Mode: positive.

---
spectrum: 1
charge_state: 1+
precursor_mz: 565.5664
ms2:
  - [54.9749, 4]
  - [124.1182, 5]
  - [146.9390, 6]
  - [194.8547, 5]
  - [281.2952, 28, "C18H37N2+"]
  - [282.2784, 100, "C18H36NO+"]
  - [283.2835, 6]
  - [299.3049, 26, "C18H39N2O+"]
  - [309.3263, 26, "C20H41N2+"]
  - [310.3096, 100, "C20H40NO+"]
  - [311.3106, 6]
  - [327.3382, 10, "C20H43N2O+"]
-> [M+H]+ of C36H72N2O2; probably N-[2-(hexadecanoylamino)ethyl]octadecanamide, CCCCCCCCCCCCCCCCCC(=O)NCCNC(=O)CCCCCCCCCCCCCCC or a near isomer. Likely class: Fatty Acyls. Retention 10.0 min.
Structure candidates for C36H72N2O2 [M+H]+, most likely first: N-[2-(hexadecanoylamino)ethyl]octadecanamide, CCCCCCCCCCCCCCCCCC(=O)NCCNC(=O)CCCCCCCCCCCCCCC: 73%; not listed: 27%

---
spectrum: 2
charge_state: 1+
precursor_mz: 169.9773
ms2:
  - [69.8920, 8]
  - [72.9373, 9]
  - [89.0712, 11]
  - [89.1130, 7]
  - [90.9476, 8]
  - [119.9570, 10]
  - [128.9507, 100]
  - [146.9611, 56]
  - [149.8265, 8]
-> Reads as inorganic or metal-containing ion. Retention 10.0 min.

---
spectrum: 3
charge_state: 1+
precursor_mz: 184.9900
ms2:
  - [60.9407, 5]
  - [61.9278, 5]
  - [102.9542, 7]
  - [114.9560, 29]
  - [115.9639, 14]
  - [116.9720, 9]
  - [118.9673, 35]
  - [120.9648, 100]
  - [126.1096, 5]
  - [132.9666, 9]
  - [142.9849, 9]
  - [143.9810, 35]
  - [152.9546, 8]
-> Reads as inorganic or metal-containing ion. Retention 10.0 min.

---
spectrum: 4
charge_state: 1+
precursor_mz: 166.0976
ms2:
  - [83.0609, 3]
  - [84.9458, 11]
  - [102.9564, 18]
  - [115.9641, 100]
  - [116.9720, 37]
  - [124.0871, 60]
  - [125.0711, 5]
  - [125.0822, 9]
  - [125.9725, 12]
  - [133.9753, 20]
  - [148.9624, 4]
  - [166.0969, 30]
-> The ion is C8H12N3O+. A better scan would help confirm this. Some main peaks are unassigned, so the spectrum may be mixed. Retention 10.0 min.

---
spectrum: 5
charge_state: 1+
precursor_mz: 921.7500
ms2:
  - [55.0548, 6, "C4H7+"]
  - [67.0546, 21, "C5H7+"]
  - [69.0702, 19, "C5H9+"]
  - [79.0543, 6, "C6H7+"]
  - [81.0700, 22, "C6H9+"]
  - [83.0856, 7, "C6H11+"]
  - [93.0697, 5, "C7H9+"]
  - [95.0855, 24, "C7H11+"]
  - [97.1012, 5, "C7H13+"]
  - [107.0856, 6, "C8H11+"]
  - [109.1013, 7, "C8H13+"]
  - [121.1013, 5, "C9H13+"]
  - [319.2242, 100, "C18H32NaO3+"]
  - [320.2272, 5]
  - [486.2194, 4]
  - [639.4952, 17, "C39H68NaO5+"]
  - [699.0293, 5]
  - [921.7558, 7, "C57H102NaO7+ (precursor)"]
-> Best ion formula, uncertain: C57H102NaO7+. Retention 10.1 min.

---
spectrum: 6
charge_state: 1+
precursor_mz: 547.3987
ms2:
  - [50.0034, 5]
  - [57.0705, 15, "C4H9+"]
  - [71.0861, 48, "C5H11+"]
  - [103.0893, 7]
  - [158.8808, 7]
  - [193.0132, 96, "C9H5O5+"]
  - [203.8849, 7]
  - [232.0150, 7]
  - [275.8308, 8]
  - [305.1381, 100, "C17H21O5+"]
  - [366.1425, 8]
-> Ion C33H55O6+, likely [M+H]+ of C33H54O6; structure open. Likely class: Benzene and substituted derivatives. Retention 10.1 min.
Structure candidates for C33H54O6 [M+H]+, most likely first: Tris(2-ethylhexyl)trimellitate, CCCCC(CC)COC(=O)c1ccc(C(=O)OCC(CC)CCCC)c(C(=O)OCC(CC)CCCC)c1: 30%; tris(6-methylheptyl) benzene-1,2,4-tricarboxylate, CC(C)CCCCCOC(=O)c1ccc(C(=O)OCCCCCC(C)C)c(C(=O)OCCCCCC(C)C)c1: 12%; trioctyl benzene-1,2,4-tricarboxylate, CCCCCCCCOC(=O)c1ccc(C(=O)OCCCCCCCC)c(C(=O)OCCCCCCCC)c1: 11%; tris(2-ethylhexyl) benzene-1,2,3-tricarboxylate, CCCCC(CC)COC(=O)c1cccc(C(=O)OCC(CC)CCCC)c1C(=O)OCC(CC)CCCC: 4%; tris(6-methylheptyl) benzene-1,2,3-tricarboxylate, CC(C)CCCCCOC(=O)c1cccc(C(=O)OCCCCCC(C)C)c1C(=O)OCCCCCC(C)C: 4%; not listed: 39%

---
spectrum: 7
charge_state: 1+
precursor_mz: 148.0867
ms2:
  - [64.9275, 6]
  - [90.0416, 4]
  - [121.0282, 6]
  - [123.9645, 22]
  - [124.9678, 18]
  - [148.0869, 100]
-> Best ion formula, uncertain: C8H10N3+. A better scan would help confirm this. Retention 10.1 min.

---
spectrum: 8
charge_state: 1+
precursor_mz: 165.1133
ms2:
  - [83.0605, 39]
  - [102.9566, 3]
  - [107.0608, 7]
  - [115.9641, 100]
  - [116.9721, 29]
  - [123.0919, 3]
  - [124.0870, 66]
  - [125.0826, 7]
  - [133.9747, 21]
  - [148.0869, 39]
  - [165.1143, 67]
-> Best ion formula, uncertain: C8H13N4+. Retention 10.2 min.

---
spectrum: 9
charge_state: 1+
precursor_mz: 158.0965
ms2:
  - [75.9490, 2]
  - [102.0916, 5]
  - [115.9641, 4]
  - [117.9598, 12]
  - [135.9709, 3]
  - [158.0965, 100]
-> Reads as inorganic or metal-containing ion. A better scan would help confirm this. Retention 10.2 min.

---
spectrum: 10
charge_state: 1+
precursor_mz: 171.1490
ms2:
  - [72.0447, 78, "C3H6NO+"]
  - [83.0856, 8, "C6H11+"]
  - [89.0710, 94, "C3H9N2O+"]
  - [92.0286, 5]
  - [116.9717, 24]
  - [139.9876, 8]
  - [171.1492, 100, "C9H19N2O+ (precursor)"]
-> Tentatively 3-Cyclohexyl-1,1-dimethylurea, CN(C)C(=O)NC1CCCCC1 (C9H18N2O, [M+H]+). Retention 10.2 min.
Structure candidates for C9H18N2O [M+H]+, most likely first: 3-Cyclohexyl-1,1-dimethylurea, CN(C)C(=O)NC1CCCCC1: 57%; not listed: 43%

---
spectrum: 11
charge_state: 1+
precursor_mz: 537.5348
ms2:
  - [68.0000, 4]
  - [84.9062, 4]
  - [94.9293, 4]
  - [191.8677, 4]
  - [281.2946, 36, "C18H37N2+"]
  - [282.2787, 100, "C18H36NO+"]
  - [283.2834, 6]
  - [299.3051, 24, "C18H39N2O+"]
-> Tentatively N-[2-(hexadecanoylamino)ethyl]hexadecanamide, CCCCCCCCCCCCCCCC(=O)NCCNC(=O)CCCCCCCCCCCCCCC or a related isomer (C34H68N2O2, [M+H]+). Likely class: Fatty Acyls. Retention 10.2 min.
Structure candidates for C34H68N2O2 [M+H]+, most likely first: N-[2-(hexadecanoylamino)ethyl]hexadecanamide, CCCCCCCCCCCCCCCC(=O)NCCNC(=O)CCCCCCCCCCCCCCC: 68%; not listed: 32%

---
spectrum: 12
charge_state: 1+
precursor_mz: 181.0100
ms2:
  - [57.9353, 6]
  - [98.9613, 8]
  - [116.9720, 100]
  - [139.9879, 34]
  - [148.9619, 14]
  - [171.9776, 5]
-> Reads as inorganic or metal-containing ion. Retention 10.2 min.

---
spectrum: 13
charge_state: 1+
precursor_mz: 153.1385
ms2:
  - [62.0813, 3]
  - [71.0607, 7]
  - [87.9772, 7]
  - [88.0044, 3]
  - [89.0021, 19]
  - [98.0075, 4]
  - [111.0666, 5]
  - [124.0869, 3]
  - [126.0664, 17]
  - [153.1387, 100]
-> The ion is C9H17N2+. Another ion of the same compound would help confirm this. Retention 10.3 min.

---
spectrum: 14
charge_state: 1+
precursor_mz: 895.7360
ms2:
  - [55.0547, 6, "C4H7+"]
  - [57.0704, 14, "C4H9+"]
  - [67.0546, 13, "C5H7+"]
  - [69.0702, 18, "C5H9+"]
  - [71.0859, 9, "C5H11+"]
  - [81.0701, 18, "C6H9+"]
  - [83.0857, 12, "C6H11+"]
  - [93.0699, 6, "C7H9+"]
  - [95.0856, 19, "C7H11+"]
  - [97.1012, 7, "C7H13+"]
  - [109.1013, 14, "C8H13+"]
  - [121.1010, 9, "C9H13+"]
  - [135.1169, 9, "C10H15+"]
  - [319.2242, 100, "C18H32NaO3+"]
  - [320.2285, 7]
  - [613.4797, 12, "C37H66NaO5+"]
  - [639.4976, 13, "C39H68NaO5+"]
  - [895.7382, 15, "C55H100NaO7+ (precursor)"]
-> Best ion formula, uncertain: C55H100NaO7+. Retention 10.3 min.

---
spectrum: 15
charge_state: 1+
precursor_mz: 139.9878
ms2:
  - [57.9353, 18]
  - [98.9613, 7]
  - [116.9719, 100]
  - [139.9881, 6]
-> Reads as inorganic or metal-containing ion. Retention 10.4 min.

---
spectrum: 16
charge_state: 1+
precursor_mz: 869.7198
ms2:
  - [55.0548, 7, "C4H7+"]
  - [57.0705, 33, "C4H9+"]
  - [67.0546, 26, "C5H7+"]
  - [69.0704, 21, "C5H9+"]
  - [71.0859, 27, "C5H11+"]
  - [81.0700, 44, "C6H9+"]
  - [83.0858, 20, "C6H11+"]
  - [85.1013, 10, "C6H13+"]
  - [93.0699, 7, "C7H9+"]
  - [95.0855, 47, "C7H11+"]
  - [97.1013, 6, "C7H13+"]
  - [107.0856, 6, "C8H11+"]
  - [109.1013, 21, "C8H13+"]
  - [135.1173, 7, "C10H15+"]
  - [319.2245, 100, "C18H32NaO3+"]
  - [573.4886, 5, "C37H65O4+"]
  - [613.4791, 22, "C37H66NaO5+"]
  - [869.7164, 25, "C53H98NaO7+ (precursor)"]
-> Best ion formula, uncertain: C53H98NaO7+. Retention 10.4 min.

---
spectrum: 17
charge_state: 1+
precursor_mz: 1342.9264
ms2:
  - [57.0703, 7, "C4H9+"]
  - [95.1066, 5]
  - [166.1881, 5]
  - [169.8747, 6]
  - [219.2179, 6]
  - [224.0478, 5, "C10H11NO3P+"]
  - [383.1401, 33]
  - [391.2519, 6, "C20H41O3P2+"]
  - [439.2047, 71]
  - [494.5286, 6, "C33H68NO+"]
  - [495.2670, 100]
  - [502.2988, 6]
  - [539.8375, 6]
  - [551.3276, 38]
  - [607.3878, 39]
  - [663.4520, 36]
-> [2M+NH4]+ of C42H63O4P, probably Tris(2,4-di-tert-butylphenyl)phosphate, CC(C)(C)c1ccc(OP(=O)(Oc2ccc(C(C)(C)C)cc2C(C)(C)C)Oc2ccc(C(C)(C)C)cc2C(C)(C)C)c(C(C)(C)C)c1. Likely class: Organic phosphoric acids and derivatives. Another ion of the same compound would help confirm this. Retention 10.5 min.

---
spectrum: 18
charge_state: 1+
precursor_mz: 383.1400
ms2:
  - [57.0703, 11, "C4H9+"]
  - [122.0719, 5]
  - [178.8092, 5]
  - [327.0777, 100, "C18H16O4P+"]
  - [383.1411, 12, "C22H24O4P+ (precursor)"]
-> Best ion formula, uncertain: C22H24O4P+. Retention 10.5 min.
Structure candidates for C22H23O4P [M+H]+, most likely first: (2-tert-butylphenyl) diphenyl phosphate, CC(C)(C)c1ccccc1OP(=O)(Oc1ccccc1)Oc1ccccc1: 30%; (4-tert-butylphenyl) diphenyl phosphate, CC(C)(C)c1ccc(OP(=O)(Oc2ccccc2)Oc2ccccc2)cc1: 15%; not listed: 55%

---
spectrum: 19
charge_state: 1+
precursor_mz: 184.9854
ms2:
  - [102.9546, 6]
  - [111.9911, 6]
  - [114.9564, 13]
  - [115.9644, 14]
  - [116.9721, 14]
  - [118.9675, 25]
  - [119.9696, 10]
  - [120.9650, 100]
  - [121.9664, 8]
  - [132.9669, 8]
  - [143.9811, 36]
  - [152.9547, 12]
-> Reads as inorganic or metal-containing ion. Retention 10.5 min.

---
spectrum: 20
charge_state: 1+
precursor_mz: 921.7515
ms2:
  - [55.0547, 12, "C4H7+"]
  - [67.0546, 23, "C5H7+"]
  - [69.0702, 28, "C5H9+"]
  - [71.0858, 11, "C5H11+"]
  - [81.0701, 41, "C6H9+"]
  - [83.0857, 21, "C6H11+"]
  - [93.0699, 13, "C7H9+"]
  - [95.0856, 39, "C7H11+"]
  - [97.1010, 12, "C7H13+"]
  - [107.0856, 15, "C8H11+"]
  - [109.1011, 20, "C8H13+"]
  - [121.1014, 20, "C9H13+"]
  - [123.1166, 10, "C9H15+"]
  - [135.1168, 15, "C10H15+"]
  - [317.2092, 10, "C18H30NaO3+"]
  - [319.2245, 100, "C18H32NaO3+"]
  - [320.2295, 12]
  - [639.4921, 23]
-> Best ion formula, uncertain: C57H102NaO7+. Retention 10.6 min.

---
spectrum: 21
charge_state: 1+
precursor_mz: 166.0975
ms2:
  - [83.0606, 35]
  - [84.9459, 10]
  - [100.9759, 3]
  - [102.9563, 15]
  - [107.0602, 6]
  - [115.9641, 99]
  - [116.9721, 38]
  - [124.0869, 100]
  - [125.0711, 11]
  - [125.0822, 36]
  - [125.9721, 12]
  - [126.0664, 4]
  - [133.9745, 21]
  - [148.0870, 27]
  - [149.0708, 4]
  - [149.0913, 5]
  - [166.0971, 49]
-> The ion is C8H12N3O+. A better scan would help confirm this. Retention 10.6 min.

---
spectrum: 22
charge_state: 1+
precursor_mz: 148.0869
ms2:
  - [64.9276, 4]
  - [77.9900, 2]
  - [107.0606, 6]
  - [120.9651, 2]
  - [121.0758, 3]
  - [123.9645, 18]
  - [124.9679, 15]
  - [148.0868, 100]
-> The ion is C8H10N3+. A better scan would help confirm this. Retention 10.6 min.

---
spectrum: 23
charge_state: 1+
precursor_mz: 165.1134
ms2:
  - [59.0608, 3]
  - [60.0648, 3]
  - [83.0605, 64, "C4H7N2+"]
  - [84.9458, 3]
  - [107.0602, 13, "C6H7N2+"]
  - [115.9641, 91]
  - [116.9719, 31]
  - [123.0913, 4, "C7H11N2+"]
  - [124.0870, 89, "C6H10N3+"]
  - [125.0715, 4]
  - [125.0821, 11, "C5H9N4+"]
  - [133.9749, 21]
  - [147.0915, 4]
  - [148.0867, 74, "C8H10N3+"]
  - [149.0818, 5, "C7H9N4+"]
  - [165.1137, 100, "C8H13N4+ (precursor)"]
-> Best ion formula, uncertain: C8H13N4+. Retention 10.7 min.

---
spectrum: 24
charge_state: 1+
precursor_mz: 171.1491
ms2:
  - [53.0118, 5]
  - [72.0447, 67, "C3H6NO+"]
  - [83.0859, 7, "C6H11+"]
  - [89.0710, 100, "C3H9N2O+"]
  - [116.9723, 8]
  - [171.1493, 95, "C9H19N2O+ (precursor)"]
-> Tentatively 3-Cyclohexyl-1,1-dimethylurea, CN(C)C(=O)NC1CCCCC1 (C9H18N2O, [M+H]+). Retention 10.7 min.
Structure candidates for C9H18N2O [M+H]+, most likely first: 3-Cyclohexyl-1,1-dimethylurea, CN(C)C(=O)NC1CCCCC1: 66%; not listed: 34%

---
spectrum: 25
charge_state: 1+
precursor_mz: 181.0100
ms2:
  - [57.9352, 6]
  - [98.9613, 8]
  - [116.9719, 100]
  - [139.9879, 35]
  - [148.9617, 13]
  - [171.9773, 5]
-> Reads as inorganic or metal-containing ion. Retention 10.7 min.

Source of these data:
Organism or sample type: Mus musculus
Mass spectrometer: Q Exactive
Preparation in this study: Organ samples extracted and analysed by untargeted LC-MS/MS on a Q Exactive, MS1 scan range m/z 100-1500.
Sex: female
Material: lung
Project: ABX 3D Mouse Plates 22-28
Tags: 3DMouse
